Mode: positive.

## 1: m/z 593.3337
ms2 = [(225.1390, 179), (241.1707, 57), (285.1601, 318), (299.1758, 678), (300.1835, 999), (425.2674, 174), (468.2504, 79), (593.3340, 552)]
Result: Tentative composition C33H45N4O6+. Retention 148 s.
Peak formulas, by exact mass: 225.1390: C15H17N2+ | 241.1707: C16H21N2+ | 285.1601: C17H21N2O2+ | 299.1758: C18H23N2O2+ | 300.1835: C18H24N2O2+• | 425.2674: C25H35N3O3+• | 468.2504: C26H34N3O5+ | 593.3340: C33H45N4O6+ (precursor)
Chance of each structure for C33H44N4O6 [M+H]+: CCC1=C(C)C(Cc2[nH]c(C=C3N=C(CC4NC(=O)C(C)C4CC)C(C)=C3CCC(=O)O)c(CCC(=O)O)c2C)NC1=O (in silico): 17% | none of these: 83%

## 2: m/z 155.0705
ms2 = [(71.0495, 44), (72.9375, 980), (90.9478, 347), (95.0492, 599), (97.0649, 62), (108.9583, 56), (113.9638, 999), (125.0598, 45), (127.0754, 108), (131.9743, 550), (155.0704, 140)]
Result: Ion formula C8H11O3+; adduct and structure open. Some main peaks are unassigned, so the spectrum may be mixed. Retention 150 s.

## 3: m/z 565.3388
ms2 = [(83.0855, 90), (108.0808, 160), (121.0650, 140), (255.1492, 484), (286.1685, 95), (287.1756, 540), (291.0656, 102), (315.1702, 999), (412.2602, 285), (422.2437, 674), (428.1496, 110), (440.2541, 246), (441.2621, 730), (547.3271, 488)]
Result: Tentative composition C32H45N4O5+. This ion alone may not settle the call. Retention 155 s.
Peak formulas, by exact mass: 83.0855: C6H11+ | 108.0808: C7H10N+ | 121.0650: C8H9O+ | 255.1492: C16H19N2O+ | 287.1756: C17H23N2O2+ | 291.0656: C18H11O4+ | 315.1702: C18H23N2O3+ | 412.2602: C24H34N3O3+ | 422.2437: C25H32N3O3+ | 440.2541: C25H34N3O4+ | 441.2621: C25H35N3O4+• | 547.3271: C32H43N4O4+ (loss of H2O)

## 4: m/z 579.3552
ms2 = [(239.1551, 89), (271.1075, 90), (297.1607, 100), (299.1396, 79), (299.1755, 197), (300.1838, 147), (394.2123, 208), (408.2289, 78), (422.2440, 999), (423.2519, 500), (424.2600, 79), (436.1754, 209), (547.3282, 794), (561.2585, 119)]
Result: Ion C33H47N4O5+, likely [M+H]+ of C33H46N4O5; structure open. A better scan would help confirm this. Retention 158 s.
Peak formulas, by exact mass: 239.1551: C16H19N2+ | 271.1075: C15H15N2O3+ | 297.1607: C18H21N2O2+ | 299.1396: C17H19N2O3+ | 299.1755: C18H23N2O2+ | 300.1838: C18H24N2O2+• | 394.2123: C23H28N3O3+ | 408.2289: C24H30N3O3+ | 422.2440: C25H32N3O3+ | 424.2600: C25H34N3O3+ | 547.3282: C32H43N4O4+ (loss of CH4O)

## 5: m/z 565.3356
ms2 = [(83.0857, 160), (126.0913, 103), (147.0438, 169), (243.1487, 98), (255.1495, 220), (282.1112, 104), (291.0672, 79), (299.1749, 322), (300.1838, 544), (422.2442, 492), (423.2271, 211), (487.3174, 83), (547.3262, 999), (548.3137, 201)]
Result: Neutral losses: H2O to 547.3262. Small ions: 126.0913 C7H12NO+, 83.0857 C6H11+. Formula: undetermined. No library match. Retention 158 s.

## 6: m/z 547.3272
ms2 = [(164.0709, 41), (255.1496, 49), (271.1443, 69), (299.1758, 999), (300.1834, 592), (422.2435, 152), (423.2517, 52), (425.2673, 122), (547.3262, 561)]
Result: Ion C32H43N4O4+, likely [M+H]+ of C32H42N4O4; structure open. Retention 164 s.
Peak formulas, by exact mass: 164.0709: C9H10NO2+ | 255.1496: C16H19N2O+ | 271.1443: C16H19N2O2+ | 299.1758: C18H23N2O2+ | 300.1834: C18H24N2O2+• | 422.2435: C25H32N3O3+ | 425.2673: C25H35N3O3+• | 547.3262: C32H43N4O4+ (precursor)

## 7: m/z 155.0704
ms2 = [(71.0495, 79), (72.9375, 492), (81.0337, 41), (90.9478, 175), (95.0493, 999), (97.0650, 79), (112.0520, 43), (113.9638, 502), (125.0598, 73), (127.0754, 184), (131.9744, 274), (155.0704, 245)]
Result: Ion formula C8H11O3+; adduct and structure open. Some main peaks are unassigned, so the spectrum may be mixed. Retention 165 s.

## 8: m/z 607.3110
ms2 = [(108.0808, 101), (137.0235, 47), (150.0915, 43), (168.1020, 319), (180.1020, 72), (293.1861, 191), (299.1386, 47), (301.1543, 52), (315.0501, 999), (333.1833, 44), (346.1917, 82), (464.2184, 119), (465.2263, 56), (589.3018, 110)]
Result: Ion C33H43N4O7+, likely [M+H]+ of C33H42N4O7; structure open. Retention 168 s.
Peak formulas, by exact mass: 108.0808: C7H10N+ | 137.0235: C7H5O3+ | 150.0915: C9H12NO+ | 168.1020: C9H14NO2+ | 180.1020: C10H14NO2+ | 293.1861: C16H25N2O3+ | 299.1386: C17H19N2O3+ | 301.1543: C17H21N2O3+ | 315.0501: C16H11O7+ | 346.1917: C22H24N3O+ | 464.2184: C26H30N3O5+ | 589.3018: C33H41N4O6+ (loss of H2O)

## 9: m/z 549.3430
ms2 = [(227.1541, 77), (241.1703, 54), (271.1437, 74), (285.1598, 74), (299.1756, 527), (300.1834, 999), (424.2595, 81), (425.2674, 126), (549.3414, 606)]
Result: Tentative composition C32H45N4O4+. Likely class: Tetrapyrroles and derivatives. A better scan would help confirm this. Retention 168 s.
Peak formulas, by exact mass: 227.1541: C15H19N2+ | 241.1703: C16H21N2+ | 271.1437: C16H19N2O2+ | 285.1598: C17H21N2O2+ | 299.1756: C18H23N2O2+ | 300.1834: C18H24N2O2+• | 424.2595: C25H34N3O3+ | 425.2674: C25H35N3O3+• | 549.3414: C32H45N4O4+ (precursor)

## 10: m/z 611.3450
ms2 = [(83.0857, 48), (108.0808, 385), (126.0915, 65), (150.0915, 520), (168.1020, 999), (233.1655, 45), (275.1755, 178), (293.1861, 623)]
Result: Tentative composition C33H47N4O7+. Likely class: Tetrapyrroles and derivatives. A better scan would help confirm this. Retention 173 s.
Peak formulas, by exact mass: 83.0857: C6H11+ | 108.0808: C7H10N+ | 126.0915: C7H12NO+ | 150.0915: C9H12NO+ | 168.1020: C9H14NO2+ | 233.1655: C14H21N2O+ | 275.1755: C16H23N2O2+ | 293.1861: C16H25N2O3+

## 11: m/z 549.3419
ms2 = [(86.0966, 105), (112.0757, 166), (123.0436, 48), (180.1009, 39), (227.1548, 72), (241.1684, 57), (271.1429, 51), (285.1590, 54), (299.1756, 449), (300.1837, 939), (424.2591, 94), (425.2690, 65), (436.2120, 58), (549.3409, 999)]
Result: Small ions: 112.0757 C6H10NO+, 86.0966 C5H12N+. Formula: undetermined. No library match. Retention 173 s.

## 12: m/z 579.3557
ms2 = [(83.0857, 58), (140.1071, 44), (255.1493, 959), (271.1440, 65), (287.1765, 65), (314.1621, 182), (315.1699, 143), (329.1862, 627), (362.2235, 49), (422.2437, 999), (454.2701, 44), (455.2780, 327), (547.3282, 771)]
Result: Ion C33H47N4O5+, likely [M+H]+ of C33H46N4O5; structure open. Likely class: Tetrapyrroles and derivatives. Retention 174 s.
Peak formulas, by exact mass: 83.0857: C6H11+ | 140.1071: C8H14NO+ | 255.1493: C16H19N2O+ | 271.1440: C16H19N2O2+ | 287.1765: C17H23N2O2+ | 314.1621: C18H22N2O3+• | 315.1699: C18H23N2O3+ | 329.1862: C19H25N2O3+ | 362.2235: C23H28N3O+ | 422.2437: C25H32N3O3+ | 454.2701: C26H36N3O4+ | 547.3282: C32H43N4O4+ (loss of CH4O)

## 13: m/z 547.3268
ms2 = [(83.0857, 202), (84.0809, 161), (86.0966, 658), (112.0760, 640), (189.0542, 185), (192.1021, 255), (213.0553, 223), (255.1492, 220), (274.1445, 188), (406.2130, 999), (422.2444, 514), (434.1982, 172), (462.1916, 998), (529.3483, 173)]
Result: Small ions: 112.0760 C6H10NO+, 86.0966 C5H12N+, 84.0809 C5H10N+, 83.0857 C6H11+. Formula: undetermined. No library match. Retention 178 s.

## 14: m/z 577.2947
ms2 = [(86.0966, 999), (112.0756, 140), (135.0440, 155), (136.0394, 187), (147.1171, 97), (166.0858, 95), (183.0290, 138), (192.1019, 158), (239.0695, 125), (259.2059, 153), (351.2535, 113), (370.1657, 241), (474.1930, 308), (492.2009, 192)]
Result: Ion C33H41N2O7+, likely [M+H]+ of C33H40N2O7; structure open. Retention 184 s.
Peak formulas, by exact mass: 86.0966: C5H12N+ | 112.0756: C6H10NO+ | 135.0440: C8H7O2+ | 136.0394: C7H6NO2+ | 147.1171: C11H15+ | 166.0858: C9H12NO2+ | 183.0290: C8H7O5+ | 192.1019: C11H14NO2+ | 259.2059: C18H27O+ | 351.2535: C21H35O4+ | 370.1657: C21H24NO5+ | 474.1930: C28H28NO6+ | 492.2009: C28H30NO7+ (loss of C5H11N)

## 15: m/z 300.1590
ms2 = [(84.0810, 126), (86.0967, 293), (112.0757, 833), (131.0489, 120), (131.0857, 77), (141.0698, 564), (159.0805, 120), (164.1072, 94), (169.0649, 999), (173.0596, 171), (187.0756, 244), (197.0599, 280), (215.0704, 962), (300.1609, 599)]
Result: Tentatively O=C(C=CC=CC=Cc1ccc(O)c(O)c1)N1CCCCC1 (C18H21NO3, [M+H]+). Retention 187 s.
Peak formulas, by exact mass: 84.0810: C5H10N+ | 86.0967: C5H12N+ | 112.0757: C6H10NO+ | 131.0489: C9H7O+ | 131.0857: C10H11+ | 141.0698: C11H9+ | 159.0805: C11H11O+ | 164.1072: C10H14NO+ | 169.0649: C12H9O+ | 173.0596: C11H9O2+ | 187.0756: C12H11O2+ | 197.0599: C13H9O2+ | 215.0704: C13H11O3+ (loss of C5H11N) | 300.1609: C18H22NO3+ (precursor)
Chance of each structure for C18H21NO3 [M+H]+: O=C(C=CC=CC=Cc1ccc(O)c(O)c1)N1CCCCC1: 54% | none of these: 46%

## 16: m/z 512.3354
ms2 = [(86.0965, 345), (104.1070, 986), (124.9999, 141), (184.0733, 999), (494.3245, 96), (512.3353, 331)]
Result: A weak lead: LPC 16:0;O, C24H50NO8P, [M+H]+. Retention 189 s.
Peak formulas, by exact mass: 86.0965: C5H12N+ | 104.1070: C5H14NO+ | 124.9999: C2H6O4P+ | 184.0733: C5H15NO4P+ | 494.3245: C24H49NO7P+ (loss of H2O) | 512.3353: C24H51NO8P+ (precursor)

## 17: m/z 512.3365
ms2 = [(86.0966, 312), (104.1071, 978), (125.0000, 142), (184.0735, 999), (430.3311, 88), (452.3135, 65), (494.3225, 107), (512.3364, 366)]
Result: A weak lead: LPC 16:0;O, C24H50NO8P, [M+H]+. Retention 191 s.
Peak formulas, by exact mass: 86.0966: C5H12N+ | 104.1071: C5H14NO+ | 125.0000: C2H6O4P+ | 184.0735: C5H15NO4P+ | 452.3135: C22H47NO6P+ (loss of C2H4O2) | 512.3364: C24H51NO8P+ (precursor)

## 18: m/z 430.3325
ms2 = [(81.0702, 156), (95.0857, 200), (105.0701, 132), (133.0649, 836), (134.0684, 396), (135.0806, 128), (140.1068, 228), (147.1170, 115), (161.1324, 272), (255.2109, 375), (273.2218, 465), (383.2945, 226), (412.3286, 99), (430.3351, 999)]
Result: Small ions: 161.1324 C12H17+, 147.1170 C11H15+, 140.1068 C8H14NO+, 135.0806 C9H11O+, 105.0701 C8H9+, 95.0857 C7H11+, 81.0702 C6H9+. Formula: undetermined. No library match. Retention 195 s.

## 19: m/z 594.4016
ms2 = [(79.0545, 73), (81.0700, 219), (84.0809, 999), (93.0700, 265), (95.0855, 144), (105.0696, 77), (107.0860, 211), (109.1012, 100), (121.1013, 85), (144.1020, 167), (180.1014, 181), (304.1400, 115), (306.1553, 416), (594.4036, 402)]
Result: Ion C33H56NO8+, likely [M+H]+ of C33H55NO8; structure open. A better scan would help confirm this. Retention 195 s.
Peak formulas, by exact mass: 79.0545: C6H7+ | 81.0700: C6H9+ | 84.0809: C5H10N+ | 93.0700: C7H9+ | 95.0855: C7H11+ | 105.0696: C8H9+ | 107.0860: C8H11+ | 109.1012: C8H13+ | 144.1020: C7H14NO2+ | 180.1014: C10H14NO2+ | 304.1400: C13H22NO7+ | 306.1553: C13H24NO7+ | 594.4036: C33H56NO8+ (precursor)

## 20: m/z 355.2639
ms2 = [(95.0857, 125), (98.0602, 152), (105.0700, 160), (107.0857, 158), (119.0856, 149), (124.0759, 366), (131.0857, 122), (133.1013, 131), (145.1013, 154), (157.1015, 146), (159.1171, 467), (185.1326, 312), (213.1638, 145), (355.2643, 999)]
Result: Ion C24H35O2+, likely [M+H-2H2O]+ of C24H38O4; structure open. Likely class: Steroids and steroid derivatives. Retention 203 s.
Peak formulas, by exact mass: 95.0857: C7H11+ | 105.0700: C8H9+ | 107.0857: C8H11+ | 119.0856: C9H11+ | 131.0857: C10H11+ | 145.1013: C11H13+ | 157.1015: C12H13+ | 159.1171: C12H15+ | 185.1326: C14H17+ | 213.1638: C16H21+ | 355.2643: C24H35O2+ (precursor)
Chance of each structure for C24H38O4 [M+H-2H2O]+: Apocholic acid, CC(CCC(=O)O)C1CCC2=C3CCC4CC(O)CCC4(C)C3CC(O)C21C: 10% | 7alpha,12alpha-Dihydroxy-5beta-chol-3-en-24-oic Acid, CC(CCC(=O)O)C1CCC2C3C(O)CC4C=CCCC4(C)C3CC(O)C12C: 7% | 7alpha-hydroxy-3-oxo-5beta-cholan-24-oate, CC(CCC(=O)O)C1CCC2C3C(O)CC4CC(=O)CCC4(C)C3CCC12C: 5% | none of these: 78%

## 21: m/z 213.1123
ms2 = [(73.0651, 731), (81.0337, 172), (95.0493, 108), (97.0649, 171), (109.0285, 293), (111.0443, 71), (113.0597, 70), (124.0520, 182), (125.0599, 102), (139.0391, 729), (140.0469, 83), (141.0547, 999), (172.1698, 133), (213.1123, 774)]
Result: Ion C11H17O4+, likely [M+H]+ of C11H16O4; structure open. Retention 217 s.
Peak formulas, by exact mass: 73.0651: C4H9O+ | 81.0337: C5H5O+ | 95.0493: C6H7O+ | 97.0649: C6H9O+ | 109.0285: C6H5O2+ | 111.0443: C6H7O2+ | 113.0597: C6H9O2+ | 124.0520: C7H8O2+• | 125.0599: C7H9O2+ (loss of C4H8O2) | 139.0391: C7H7O3+ (loss of C4H10O) | 141.0547: C7H9O3+ (loss of C4H8O) | 213.1123: C11H17O4+ (precursor)

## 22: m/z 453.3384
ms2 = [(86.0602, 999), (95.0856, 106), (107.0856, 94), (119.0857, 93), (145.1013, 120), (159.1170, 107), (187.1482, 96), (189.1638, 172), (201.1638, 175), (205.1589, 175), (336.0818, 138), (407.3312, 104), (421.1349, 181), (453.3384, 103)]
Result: Ion formula C30H45O3+; adduct and structure open. Some main peaks are unassigned, so the spectrum may be mixed. Retention 219 s.

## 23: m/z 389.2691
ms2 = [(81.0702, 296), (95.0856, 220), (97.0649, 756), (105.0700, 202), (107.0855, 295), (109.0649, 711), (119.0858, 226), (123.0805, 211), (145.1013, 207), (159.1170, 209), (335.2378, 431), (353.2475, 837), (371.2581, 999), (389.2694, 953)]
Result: Tentatively 12beta-Hydroxy-3-oxochol-4-en-24-oic Acid, CC(CCC(=O)O)C1CCC2C3CCC4=CC(=O)CCC4(C)C3CC(O)C12C or a related isomer (C24H36O4, [M+H]+). Likely class: Steroids and steroid derivatives. Retention 226 s.
Peak formulas, by exact mass: 81.0702: C6H9+ | 95.0856: C7H11+ | 97.0649: C6H9O+ | 105.0700: C8H9+ | 107.0855: C8H11+ | 109.0649: C7H9O+ | 119.0858: C9H11+ | 123.0805: C8H11O+ | 145.1013: C11H13+ | 159.1170: C12H15+ | 335.2378: C24H31O+ (loss of 3 H2O) | 353.2475: C24H33O2+ (loss of 2 H2O) | 371.2581: C24H35O3+ (loss of H2O) | 389.2694: C24H37O4+ (precursor)
Chance of each structure for C24H36O4 [M+H]+: 12beta-Hydroxy-3-oxochol-4-en-24-oic Acid, CC(CCC(=O)O)C1CCC2C3CCC4=CC(=O)CCC4(C)C3CC(O)C12C: 34% | 7alpha-hydroxy-3-oxochol-4-en-24-oate, CC(CCC(=O)O)C1CCC2C3C(O)CC4=CC(=O)CCC4(C)C3CCC12C: 9% | CC(CCC(=O)O)C1CCC2C3CCC4=CC(=O)CCC4(C)C3(O)CCC12C: 6% | 6beta-Hydroxy-3-oxochol-4-en-24-oic Acid, CC(CCC(=O)O)C1CCC2C3CC(O)C4=CC(=O)CCC4(C)C3CCC12C: 6% | none of these: 45%

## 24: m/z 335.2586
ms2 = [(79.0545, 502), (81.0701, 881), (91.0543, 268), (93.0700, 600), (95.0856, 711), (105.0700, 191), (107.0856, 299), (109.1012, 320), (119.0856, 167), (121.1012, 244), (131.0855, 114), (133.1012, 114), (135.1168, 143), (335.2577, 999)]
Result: A weak lead: MG 18:3, C21H36O4, [M+H-H2O]+. Retention 227 s.
Peak formulas, by exact mass: 79.0545: C6H7+ | 81.0701: C6H9+ | 91.0543: C7H7+ | 93.0700: C7H9+ | 95.0856: C7H11+ | 105.0700: C8H9+ | 107.0856: C8H11+ | 109.1012: C8H13+ | 119.0856: C9H11+ | 131.0855: C10H11+ | 335.2577: C21H35O3+ (precursor)

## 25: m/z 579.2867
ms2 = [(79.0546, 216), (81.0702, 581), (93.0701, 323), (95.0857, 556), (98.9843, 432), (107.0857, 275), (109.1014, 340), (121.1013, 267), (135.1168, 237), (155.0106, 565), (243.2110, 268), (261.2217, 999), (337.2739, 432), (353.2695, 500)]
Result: Small ions: 109.1014 C8H13+, 107.0857 C8H11+, 95.0857 C7H11+, 93.0701 C7H9+, 81.0702 C6H9+, 79.0546 C6H7+. Candidate ion formulas, none certain: C27H49O9P2+ (score 0.20, explains 100%). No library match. Retention 253 s.

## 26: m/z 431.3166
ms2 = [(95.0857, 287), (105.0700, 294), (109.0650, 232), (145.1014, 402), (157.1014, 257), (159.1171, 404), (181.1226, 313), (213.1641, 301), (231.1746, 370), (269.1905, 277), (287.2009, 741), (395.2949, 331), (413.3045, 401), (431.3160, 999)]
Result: Neutral losses: 2 H2O to 395.2949. Small ions: 159.1171 C12H15+, 157.1014 C12H13+, 145.1014 C11H13+, 109.0650 C7H9O+, 105.0700 C8H9+, 95.0857 C7H11+. Formula: undetermined. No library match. Retention 257 s.

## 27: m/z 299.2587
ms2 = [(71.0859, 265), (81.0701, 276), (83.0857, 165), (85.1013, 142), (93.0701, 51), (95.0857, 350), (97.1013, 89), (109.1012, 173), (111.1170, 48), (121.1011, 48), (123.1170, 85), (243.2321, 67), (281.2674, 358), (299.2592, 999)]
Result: Ion formula C18H35O3+; adduct and structure open. Likely class: Glycerolipids. Retention 257 s.
Peak formulas, by exact mass: 71.0859: C5H11+ | 81.0701: C6H9+ | 83.0857: C6H11+ | 85.1013: C6H13+ | 93.0701: C7H9+ | 95.0857: C7H11+ | 97.1013: C7H13+ | 109.1012: C8H13+ | 111.1170: C8H15+ | 123.1170: C9H15+ | 243.2321: C15H31O2+ (loss of C3H4O) | 299.2592: C18H35O3+ (precursor)

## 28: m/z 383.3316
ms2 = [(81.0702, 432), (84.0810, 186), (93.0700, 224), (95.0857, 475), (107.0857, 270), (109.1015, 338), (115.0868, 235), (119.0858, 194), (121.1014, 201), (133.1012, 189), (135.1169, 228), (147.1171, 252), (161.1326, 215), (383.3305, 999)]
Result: Small ions: 161.1326 C12H17+, 147.1171 C11H15+, 119.0858 C9H11+, 115.0868 C5H11N2O+, 109.1015 C8H13+, 107.0857 C8H11+, 95.0857 C7H11+, 93.0700 C7H9+, 84.0810 C5H10N+, 81.0702 C6H9+. Formula: undetermined. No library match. Retention 259 s.

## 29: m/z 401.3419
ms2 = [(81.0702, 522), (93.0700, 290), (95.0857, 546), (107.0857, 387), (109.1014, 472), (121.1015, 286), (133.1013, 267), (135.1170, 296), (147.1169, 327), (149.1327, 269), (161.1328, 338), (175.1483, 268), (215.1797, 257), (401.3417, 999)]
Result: Small ions: 161.1328 C12H17+, 149.1327 C11H17+, 147.1169 C11H15+, 109.1014 C8H13+, 107.0857 C8H11+, 95.0857 C7H11+, 93.0700 C7H9+, 81.0702 C6H9+. Formula: undetermined. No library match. Retention 268 s.

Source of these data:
Listed for the study as a whole: Homo sapiens, Solanum lycopersicum
Acquired on: Q Exactive
Preparation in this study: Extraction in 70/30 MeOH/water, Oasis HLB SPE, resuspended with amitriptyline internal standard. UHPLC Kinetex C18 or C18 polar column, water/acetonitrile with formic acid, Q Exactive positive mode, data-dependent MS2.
Sample metadata: extract: 70/30 methanol/water, SPE; material: mixture of extracts; group: mixture percent fecal 1_fecal 2_tomato_serum: 20_40_20_20; method: C18-RTshift chromatography, positive mode, Q Exactive
Title: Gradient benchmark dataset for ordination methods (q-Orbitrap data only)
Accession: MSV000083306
